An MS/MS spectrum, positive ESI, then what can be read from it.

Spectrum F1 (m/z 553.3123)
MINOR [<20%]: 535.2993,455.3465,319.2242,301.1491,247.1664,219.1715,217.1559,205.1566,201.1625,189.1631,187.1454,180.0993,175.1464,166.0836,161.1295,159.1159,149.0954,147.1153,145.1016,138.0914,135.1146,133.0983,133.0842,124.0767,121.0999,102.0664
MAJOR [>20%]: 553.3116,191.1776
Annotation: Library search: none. Formula candidates: C28H45N2O9+ (score 0.26, explains 95%). Precursor loses H2O to 535.2993. Retention 5.3 min.

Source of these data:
Sample origin: Homo sapiens
Acquired on: maXis
Material: feces (swab extract)
Extract: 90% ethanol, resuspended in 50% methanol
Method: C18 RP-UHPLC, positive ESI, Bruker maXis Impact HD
Study: feeding study
